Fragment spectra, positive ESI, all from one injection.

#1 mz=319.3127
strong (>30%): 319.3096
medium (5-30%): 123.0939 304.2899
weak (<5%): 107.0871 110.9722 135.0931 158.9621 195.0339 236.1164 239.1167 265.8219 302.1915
Tentative composition C21H39N2+. A better scan would help confirm this. Elutes at 12.3 min.

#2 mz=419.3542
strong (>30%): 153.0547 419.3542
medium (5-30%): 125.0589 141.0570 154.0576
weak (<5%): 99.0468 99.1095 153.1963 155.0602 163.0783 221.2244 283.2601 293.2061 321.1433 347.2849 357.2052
Tentative composition C27H47O3+. A better scan would help confirm this. Elutes at 12.5 min.
Peak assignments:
125.0589: C7H9O2+
153.0547: C8H9O3+
419.3542: C27H47O3+ (precursor)

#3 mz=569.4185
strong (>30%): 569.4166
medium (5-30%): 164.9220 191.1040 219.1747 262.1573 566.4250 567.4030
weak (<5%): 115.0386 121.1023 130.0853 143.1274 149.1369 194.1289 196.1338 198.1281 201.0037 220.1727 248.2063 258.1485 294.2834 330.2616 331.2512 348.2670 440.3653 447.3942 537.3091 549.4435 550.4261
Low-mass fragments fit 121.1023 C9H13+. Elutes at 12.4 min.

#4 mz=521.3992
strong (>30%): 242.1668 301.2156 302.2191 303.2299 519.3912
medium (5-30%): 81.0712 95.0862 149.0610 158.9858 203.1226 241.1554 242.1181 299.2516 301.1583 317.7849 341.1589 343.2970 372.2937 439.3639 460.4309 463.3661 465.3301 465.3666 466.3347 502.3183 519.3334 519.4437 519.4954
Low-mass fragments fit 95.0862 C7H11+, 81.0712 C6H9+. Elutes at 12.3 min.

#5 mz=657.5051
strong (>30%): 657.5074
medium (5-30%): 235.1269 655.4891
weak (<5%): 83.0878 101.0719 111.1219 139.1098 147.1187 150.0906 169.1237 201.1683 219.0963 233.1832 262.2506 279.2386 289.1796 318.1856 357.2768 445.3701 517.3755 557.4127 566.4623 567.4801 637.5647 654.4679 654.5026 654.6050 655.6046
Tentative composition C39H70NaO6+. A better scan would help confirm this. Elutes at 12.4 min.

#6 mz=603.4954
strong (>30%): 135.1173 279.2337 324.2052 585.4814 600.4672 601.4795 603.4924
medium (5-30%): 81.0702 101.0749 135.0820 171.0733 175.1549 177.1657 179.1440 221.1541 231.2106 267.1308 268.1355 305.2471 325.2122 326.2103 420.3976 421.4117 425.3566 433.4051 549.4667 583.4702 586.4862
Tentative composition C38H67O5+. A better scan would help confirm this. Elutes at 12.3 min.

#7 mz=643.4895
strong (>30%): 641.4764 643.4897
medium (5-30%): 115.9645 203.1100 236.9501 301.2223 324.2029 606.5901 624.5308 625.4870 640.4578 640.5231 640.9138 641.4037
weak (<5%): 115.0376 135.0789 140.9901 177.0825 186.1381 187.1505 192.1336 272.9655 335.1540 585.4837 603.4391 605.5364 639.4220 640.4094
Tentative composition C38H68NaO6+. A better scan would help confirm this. Elutes at 12.3 min.

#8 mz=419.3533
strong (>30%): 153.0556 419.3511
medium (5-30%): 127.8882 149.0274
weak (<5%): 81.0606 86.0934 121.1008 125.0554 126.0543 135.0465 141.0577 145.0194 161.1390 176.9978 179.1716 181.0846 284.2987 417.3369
Tentative composition C27H47O3+. Elutes at 12.4 min.
Peak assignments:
153.0556: C8H9O3+
419.3511: C27H47O3+ (precursor)
Ranked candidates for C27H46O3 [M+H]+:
methyl 4-nonadecoxybenzoate, CCCCCCCCCCCCCCCCCCCOc1ccc(C(=O)OC)cc1 (11%)
not listed (89%)

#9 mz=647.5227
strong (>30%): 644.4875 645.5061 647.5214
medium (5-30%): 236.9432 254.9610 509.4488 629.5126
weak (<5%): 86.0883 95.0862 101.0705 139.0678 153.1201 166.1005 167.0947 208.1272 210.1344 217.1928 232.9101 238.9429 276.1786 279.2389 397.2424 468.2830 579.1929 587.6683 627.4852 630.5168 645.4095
Low-mass fragments fit 101.0705 C4H9N2O+, 95.0862 C7H11+. Elutes at 12.5 min.

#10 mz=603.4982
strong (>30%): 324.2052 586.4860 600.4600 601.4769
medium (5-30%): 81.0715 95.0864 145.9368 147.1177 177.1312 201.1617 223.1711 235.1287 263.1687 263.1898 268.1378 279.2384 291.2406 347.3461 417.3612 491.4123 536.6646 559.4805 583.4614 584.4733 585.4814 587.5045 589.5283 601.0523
Tentative composition C38H67O5+. A better scan would help confirm this. Elutes at 12.4 min.

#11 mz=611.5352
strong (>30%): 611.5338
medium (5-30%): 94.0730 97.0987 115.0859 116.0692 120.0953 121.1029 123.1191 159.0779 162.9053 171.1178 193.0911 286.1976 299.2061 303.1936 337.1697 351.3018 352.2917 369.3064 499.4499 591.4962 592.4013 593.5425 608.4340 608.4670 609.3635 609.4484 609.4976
Tentative composition C36H71N2O5+. A better scan would help confirm this. Elutes at 12.3 min.

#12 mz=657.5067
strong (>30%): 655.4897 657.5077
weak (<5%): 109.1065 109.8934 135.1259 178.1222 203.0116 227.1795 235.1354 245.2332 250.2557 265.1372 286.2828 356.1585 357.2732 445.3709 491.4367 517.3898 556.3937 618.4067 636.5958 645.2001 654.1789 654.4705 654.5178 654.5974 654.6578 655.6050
Tentative composition C39H70NaO6+. A better scan would help confirm this. Elutes at 12.4 min.

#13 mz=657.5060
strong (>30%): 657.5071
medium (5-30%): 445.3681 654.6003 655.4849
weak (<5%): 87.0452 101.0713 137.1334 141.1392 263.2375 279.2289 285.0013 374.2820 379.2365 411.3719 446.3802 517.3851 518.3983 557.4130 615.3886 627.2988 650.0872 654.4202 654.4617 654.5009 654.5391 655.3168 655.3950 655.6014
Tentative composition C39H70NaO6+. A better scan would help confirm this. Elutes at 12.4 min.

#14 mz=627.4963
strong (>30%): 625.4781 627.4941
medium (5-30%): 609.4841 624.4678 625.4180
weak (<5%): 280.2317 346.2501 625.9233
Tentative composition C38H68NaO5+. This ion alone may not settle the call. Elutes at 12.4 min.

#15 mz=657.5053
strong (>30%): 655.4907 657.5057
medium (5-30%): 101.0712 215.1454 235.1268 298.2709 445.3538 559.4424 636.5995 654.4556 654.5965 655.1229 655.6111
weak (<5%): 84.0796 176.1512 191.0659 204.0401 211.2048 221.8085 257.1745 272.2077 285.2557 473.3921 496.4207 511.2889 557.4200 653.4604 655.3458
Tentative composition C39H70NaO6+. A better scan would help confirm this. Elutes at 12.4 min.

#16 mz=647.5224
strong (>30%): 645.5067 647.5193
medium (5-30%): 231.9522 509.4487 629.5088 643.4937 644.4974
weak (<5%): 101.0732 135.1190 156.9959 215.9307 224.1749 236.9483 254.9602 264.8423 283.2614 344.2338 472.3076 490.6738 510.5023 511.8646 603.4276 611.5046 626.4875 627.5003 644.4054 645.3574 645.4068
Ranked ion formulas (unconfirmed): C35H71N2O8+ (score 0.74, explains 55%). The first would be C35H70N2O8 as [M+H]+. Assuming C35H71N2O8+: peaks explained: 629.5088 C35H69N2O7+, 611.5046 C35H67N2O6+, 135.1190 C10H15+. Elutes at 12.5 min.

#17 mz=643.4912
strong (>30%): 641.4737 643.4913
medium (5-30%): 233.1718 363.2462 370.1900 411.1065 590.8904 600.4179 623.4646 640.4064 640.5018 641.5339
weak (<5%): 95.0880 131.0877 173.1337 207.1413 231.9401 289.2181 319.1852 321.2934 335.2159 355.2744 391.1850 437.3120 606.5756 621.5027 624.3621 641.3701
Tentative composition C38H68NaO6+. A better scan would help confirm this. Elutes at 12.4 min.

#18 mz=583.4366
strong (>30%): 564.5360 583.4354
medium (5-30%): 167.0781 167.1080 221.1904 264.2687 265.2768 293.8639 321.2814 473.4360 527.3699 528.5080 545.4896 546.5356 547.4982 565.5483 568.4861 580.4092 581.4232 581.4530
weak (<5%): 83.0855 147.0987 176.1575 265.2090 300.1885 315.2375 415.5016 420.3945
Tentative composition C37H59O5+. A better scan would help confirm this. Elutes at 12.3 min.

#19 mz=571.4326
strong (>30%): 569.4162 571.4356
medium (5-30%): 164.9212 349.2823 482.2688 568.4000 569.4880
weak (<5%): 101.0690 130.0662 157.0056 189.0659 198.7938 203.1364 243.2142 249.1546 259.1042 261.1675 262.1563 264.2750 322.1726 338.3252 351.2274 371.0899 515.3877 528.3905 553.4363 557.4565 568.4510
Ranked ion formulas (unconfirmed): C31H59N2O7+ (score 0.10, explains 57%). Elutes at 12.4 min.

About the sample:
Organism or sample type: Mus musculus
Mass spectrometer: maXis
Extract: ethanol-water (9:1)
Time: 6 months
Treatment: high-fat diet
Genotype: Cd8a knockout
Health: FVB NASH driven HCC, CD8ko
Material: feces
Method: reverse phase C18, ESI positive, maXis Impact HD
Antibiotics: none
Strain: B6
Study: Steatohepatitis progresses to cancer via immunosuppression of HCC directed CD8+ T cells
